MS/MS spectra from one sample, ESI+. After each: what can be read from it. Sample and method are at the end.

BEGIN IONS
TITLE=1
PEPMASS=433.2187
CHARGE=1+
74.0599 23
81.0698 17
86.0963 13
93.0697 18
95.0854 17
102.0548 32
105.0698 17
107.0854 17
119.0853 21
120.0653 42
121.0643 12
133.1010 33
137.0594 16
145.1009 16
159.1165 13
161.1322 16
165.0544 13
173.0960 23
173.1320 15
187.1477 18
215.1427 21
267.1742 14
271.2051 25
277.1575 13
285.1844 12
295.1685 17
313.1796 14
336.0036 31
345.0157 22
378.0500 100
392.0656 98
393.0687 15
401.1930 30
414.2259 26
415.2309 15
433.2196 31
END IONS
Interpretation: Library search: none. No confident formula. Losses from the precursor: CH4O to 401.1930. By mass alone: 173.1320 C13H17+, 161.1322 C12H17+, 159.1165 C12H15+, 145.1009 C11H13+, 133.1010 C10H13+, 121.0643 C8H9O+, 120.0653 C4H10NO3+, 119.0853 C9H11+, 107.0854 C8H11+, 105.0698 C8H9+, 102.0548 C4H8NO2+, 95.0854 C7H11+, 93.0697 C7H9+, 86.0963 C5H12N+, 81.0698 C6H9+, 74.0599 C3H8NO+. Observed at 323 s.

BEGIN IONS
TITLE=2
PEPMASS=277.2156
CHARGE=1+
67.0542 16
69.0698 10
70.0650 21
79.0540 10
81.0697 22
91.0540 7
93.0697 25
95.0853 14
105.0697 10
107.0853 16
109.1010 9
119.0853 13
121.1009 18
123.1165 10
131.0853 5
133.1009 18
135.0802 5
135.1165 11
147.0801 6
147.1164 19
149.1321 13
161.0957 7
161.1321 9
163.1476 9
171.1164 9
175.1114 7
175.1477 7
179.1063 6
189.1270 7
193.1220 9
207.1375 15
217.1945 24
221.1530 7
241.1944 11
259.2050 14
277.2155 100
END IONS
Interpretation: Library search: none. No confident formula. Losses from the precursor: H2O to 259.2050, 2 H2O to 241.1944, C4H8 to 221.1530, C2H4O2 to 217.1945. By mass alone: 163.1476 C12H19+, 161.1321 C12H17+, 149.1321 C11H17+, 147.1164 C11H15+, 135.1165 C10H15+, 135.0802 C9H11O+, 133.1009 C10H13+, 131.0853 C10H11+, 123.1165 C9H15+, 121.1009 C9H13+, 119.0853 C9H11+, 109.1010 C8H13+, 107.0853 C8H11+, 105.0697 C8H9+, 95.0853 C7H11+, 93.0697 C7H9+, 91.0540 C7H7+, 81.0697 C6H9+, 79.0540 C6H7+, 70.0650 C4H8N+, 69.0698 C5H9+, 67.0542 C5H7+. Observed at 324 s.

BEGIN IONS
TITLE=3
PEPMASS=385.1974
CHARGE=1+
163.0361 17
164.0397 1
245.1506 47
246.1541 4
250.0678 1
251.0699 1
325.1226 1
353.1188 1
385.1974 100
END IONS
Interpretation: Ion C21H30NaO5+, likely [M+Na]+ of C21H30O5; structure open. Observed at 324 s.
Possible structures for C21H30O5 [M+Na]+ (probability): Talarolutin A, CC1CC(=O)C2=C(O1)OC1(C)CCC3C(C)(C)C(O)CC(=O)C3(C)C1C2: 0.06; CC1CC(=O)C2=C(O1)OC1(C)CCC3(O)C(C)(C)CCC(=O)C3(C)C1C2: 0.04; other: 0.90
Peaks: 163.0361 C7H8NaO3+; 245.1506 C14H22NaO2+; 385.1974 precursor

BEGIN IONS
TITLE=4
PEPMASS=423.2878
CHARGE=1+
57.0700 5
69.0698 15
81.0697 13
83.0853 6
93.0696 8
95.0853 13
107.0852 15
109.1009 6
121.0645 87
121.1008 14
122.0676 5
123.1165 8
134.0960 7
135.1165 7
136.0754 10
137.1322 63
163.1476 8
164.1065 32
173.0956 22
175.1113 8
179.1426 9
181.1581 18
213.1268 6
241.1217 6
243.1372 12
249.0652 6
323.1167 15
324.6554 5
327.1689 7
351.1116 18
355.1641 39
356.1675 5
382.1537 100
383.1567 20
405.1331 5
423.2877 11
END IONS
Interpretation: Tentative composition C28H39O3+. This scan alone may not settle the call. Observed at 325 s.
Peaks: 57.0700 C4H9+; 69.0698 C5H9+; 81.0697 C6H9+; 83.0853 C6H11+; 93.0696 C7H9+; 95.0853 C7H11+; 107.0852 C8H11+; 109.1009 C8H13+; 121.0645 C8H9O+; 121.1008 C9H13+; 123.1165 C9H15+; 135.1165 C10H15+; 137.1322 C10H17+; 163.1476 C12H19+; 173.0956 C12H13O+; 175.1113 C12H15O+; 179.1426 C12H19O+; 181.1581 C12H21O+; 213.1268 C15H17O+; 241.1217 C16H17O2+; 243.1372 C16H19O2+; 423.2877 precursor

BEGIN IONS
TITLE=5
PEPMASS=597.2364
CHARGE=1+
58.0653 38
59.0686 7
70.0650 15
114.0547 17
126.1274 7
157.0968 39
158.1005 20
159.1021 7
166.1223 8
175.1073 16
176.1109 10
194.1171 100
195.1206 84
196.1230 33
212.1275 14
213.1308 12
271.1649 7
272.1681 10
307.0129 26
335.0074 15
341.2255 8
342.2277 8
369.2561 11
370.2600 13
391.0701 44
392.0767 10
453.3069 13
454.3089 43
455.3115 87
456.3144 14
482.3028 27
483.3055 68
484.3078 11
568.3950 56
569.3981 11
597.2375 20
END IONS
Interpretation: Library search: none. No confident formula. By mass alone: 166.1223 C10H16NO+, 157.0968 C7H13N2O2+, 126.1274 C8H16N+, 114.0547 C5H8NO2+, 70.0650 C4H8N+, 58.0653 C3H8N+. Observed at 325 s.

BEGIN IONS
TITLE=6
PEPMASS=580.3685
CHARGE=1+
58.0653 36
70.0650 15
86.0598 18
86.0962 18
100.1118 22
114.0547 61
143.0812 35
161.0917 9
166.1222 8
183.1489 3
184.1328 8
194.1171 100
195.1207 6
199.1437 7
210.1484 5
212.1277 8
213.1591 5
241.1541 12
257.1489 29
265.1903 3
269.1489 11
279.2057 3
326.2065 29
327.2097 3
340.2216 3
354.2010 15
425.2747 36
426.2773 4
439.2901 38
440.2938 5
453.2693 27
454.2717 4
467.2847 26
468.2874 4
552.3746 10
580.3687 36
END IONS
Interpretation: [M+H]+ of C29H49N5O7; a weak lead is CCC(C)C1NC(=O)C2CCCN2C(=O)C(C(C)C)OC(=O)CCNC(=O)C(C)N(C)C(=O)C(C(C)C)N(C)C1=O or something close to it. Observed at 326 s.
Peaks: 58.0653 C3H8N+; 70.0650 C4H8N+; 86.0598 C4H8NO+; 86.0962 C5H12N+; 100.1118 C6H14N+; 114.0547 C5H8NO2+; 143.0812 C6H11N2O2+; 161.0917 C6H13N2O3+; 166.1222 C10H16NO+; 184.1328 C10H18NO2+; 194.1171 C11H16NO2+; 199.1437 C10H19N2O2+; 210.1484 C12H20NO2+; 212.1277 C11H18NO3+; 213.1591 C11H21N2O2+; 241.1541 C12H21N2O3+; 257.1489 C12H21N2O4+; 269.1489 C13H21N2O4+; 326.2065 C16H28N3O4+; 354.2010 C17H28N3O5+; 425.2747 C21H37N4O5+; 439.2901 C22H39N4O5+; 453.2693 C22H37N4O6+; 467.2847 C23H39N4O6+; 552.3746 C28H50N5O6+ (loss of CO); 580.3687 precursor

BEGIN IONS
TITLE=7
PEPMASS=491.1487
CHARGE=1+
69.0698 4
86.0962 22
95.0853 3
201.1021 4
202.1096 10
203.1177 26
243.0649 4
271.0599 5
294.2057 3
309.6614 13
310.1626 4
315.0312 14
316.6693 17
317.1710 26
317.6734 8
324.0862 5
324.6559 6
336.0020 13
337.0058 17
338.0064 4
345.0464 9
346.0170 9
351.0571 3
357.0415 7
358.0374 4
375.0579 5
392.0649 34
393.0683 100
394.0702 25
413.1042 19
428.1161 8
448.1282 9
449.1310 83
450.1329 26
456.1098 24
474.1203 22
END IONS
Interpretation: Reads as metal adduct ion. Observed at 326 s.

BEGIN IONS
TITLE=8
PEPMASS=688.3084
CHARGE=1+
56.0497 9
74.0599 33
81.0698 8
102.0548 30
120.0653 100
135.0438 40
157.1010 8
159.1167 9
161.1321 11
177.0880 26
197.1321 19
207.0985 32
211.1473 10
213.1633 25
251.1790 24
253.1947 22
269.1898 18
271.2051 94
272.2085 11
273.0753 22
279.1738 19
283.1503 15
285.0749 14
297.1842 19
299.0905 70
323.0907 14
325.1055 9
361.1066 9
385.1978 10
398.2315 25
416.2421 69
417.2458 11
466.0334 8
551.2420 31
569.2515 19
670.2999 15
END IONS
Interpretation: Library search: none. Candidate ion formulas, none certain: C37H47NNaO10+ (score 0.43, explains 100%). Losses from the precursor: H2O to 670.2999. By mass alone: 161.1321 C12H17+, 159.1167 C12H15+, 157.1010 C12H13+, 120.0653 C4H10NO3+, 102.0548 C4H8NO2+, 81.0698 C6H9+, 74.0599 C3H8NO+, 56.0497 C3H6N+. Observed at 327 s.

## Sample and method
Acquired on: Q Exactive
Preparation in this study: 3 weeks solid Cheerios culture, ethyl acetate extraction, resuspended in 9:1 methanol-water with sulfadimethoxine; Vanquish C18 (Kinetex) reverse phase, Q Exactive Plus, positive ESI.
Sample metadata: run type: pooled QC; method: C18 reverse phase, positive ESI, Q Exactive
Dataset: Chemical and Genetic Fungal Diversity
MassIVE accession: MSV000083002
